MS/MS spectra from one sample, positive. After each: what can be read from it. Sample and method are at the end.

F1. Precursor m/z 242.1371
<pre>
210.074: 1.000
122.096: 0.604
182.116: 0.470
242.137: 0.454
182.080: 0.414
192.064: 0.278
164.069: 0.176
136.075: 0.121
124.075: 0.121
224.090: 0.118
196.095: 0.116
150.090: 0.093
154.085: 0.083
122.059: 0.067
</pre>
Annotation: Losses from the precursor: C2H6O to 196.095, C2H4O2 to 182.116. C12H20NO4+; most likely C12H19NO4 as [M+H]+. No structure assigned. Confidence 0.82. Observed at 3.1 min.

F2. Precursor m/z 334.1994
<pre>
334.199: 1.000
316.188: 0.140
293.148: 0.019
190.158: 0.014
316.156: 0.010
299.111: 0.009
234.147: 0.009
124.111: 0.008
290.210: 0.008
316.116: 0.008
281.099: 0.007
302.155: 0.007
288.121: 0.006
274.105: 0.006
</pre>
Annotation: Losses from the precursor: H2O to 316.188. C19H28NO4+; most likely C19H27NO4 as [M+H]+. No structure assigned. Confidence 0.87. Observed at 3.2 min.

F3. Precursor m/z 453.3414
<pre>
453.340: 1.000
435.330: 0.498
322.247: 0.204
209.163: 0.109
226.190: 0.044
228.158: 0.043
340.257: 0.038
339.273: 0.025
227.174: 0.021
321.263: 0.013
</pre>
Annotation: Losses from the precursor: H2O to 435.330. [M+H]+ of C24H44N4O4; best candidate, uncertain: O=C1CCCCCNC(=O)CCCCCNC(=O)CCCCCNC(=O)CCCCCN1. Confidence 0.64. Observed at 3.3 min.
Candidates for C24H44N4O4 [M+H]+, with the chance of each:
- 0.64 O=C1CCCCCNC(=O)CCCCCNC(=O)CCCCCNC(=O)CCCCCN1
- 0.36 other

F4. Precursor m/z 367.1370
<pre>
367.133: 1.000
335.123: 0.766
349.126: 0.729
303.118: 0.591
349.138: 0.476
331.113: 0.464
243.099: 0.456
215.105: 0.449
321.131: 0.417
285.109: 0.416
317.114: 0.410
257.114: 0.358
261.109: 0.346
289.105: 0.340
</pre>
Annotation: Losses from the precursor: H2O to 349.126, CH2O2 to 321.131. C18H23O8+; most likely C18H22O8 as [M+H]+. No structure assigned. Confidence 0.88. Observed at 3.4 min.

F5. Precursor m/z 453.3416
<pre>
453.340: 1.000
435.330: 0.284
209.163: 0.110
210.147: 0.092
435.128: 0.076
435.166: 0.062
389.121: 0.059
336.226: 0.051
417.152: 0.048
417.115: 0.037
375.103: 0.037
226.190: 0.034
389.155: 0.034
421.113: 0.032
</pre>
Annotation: Losses from the precursor: H2O to 435.330. Ion formula probably C24H45N4O4+. A better scan would help confirm this. Confidence 0.85. Observed at 3.6 min.

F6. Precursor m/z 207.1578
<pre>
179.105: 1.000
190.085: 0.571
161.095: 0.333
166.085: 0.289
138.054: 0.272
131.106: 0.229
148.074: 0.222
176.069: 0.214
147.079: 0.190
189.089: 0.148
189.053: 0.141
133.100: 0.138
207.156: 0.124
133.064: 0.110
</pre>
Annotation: Ion formula probably C10H23O4+. The call may need more than this one scan. Some main peaks are unassigned, so the spectrum may be mixed. Observed at 3.8 min.

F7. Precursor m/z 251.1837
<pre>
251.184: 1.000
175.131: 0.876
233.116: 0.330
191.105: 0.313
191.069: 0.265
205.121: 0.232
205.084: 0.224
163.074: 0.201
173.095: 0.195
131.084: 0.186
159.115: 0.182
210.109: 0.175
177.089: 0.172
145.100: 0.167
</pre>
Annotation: Ion formula probably C12H27O5+. The call may need more than this one scan. Observed at 3.8 min.

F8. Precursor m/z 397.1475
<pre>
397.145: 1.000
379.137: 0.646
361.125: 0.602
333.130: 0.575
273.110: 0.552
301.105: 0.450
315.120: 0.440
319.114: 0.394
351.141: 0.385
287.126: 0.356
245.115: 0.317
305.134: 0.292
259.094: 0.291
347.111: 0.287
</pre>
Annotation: Losses from the precursor: H2O to 379.137, 2 H2O to 361.125, CH2O2 to 351.141. C19H25O9+; most likely C19H24O9 as [M+H]+. No structure assigned. Confidence 0.91. Observed at 3.9 min.

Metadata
Listed for the study as a whole: Synechococcus, environmental samples
Acquired on: Orbitrap Fusion
Preparation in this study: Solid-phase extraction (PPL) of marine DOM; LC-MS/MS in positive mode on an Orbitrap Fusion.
Material: marine DOM (PPL extract)
Method: positive mode MS2, Orbitrap Fusion
Study: DOM Interlab-LCMS 2021 - lab20
Accession: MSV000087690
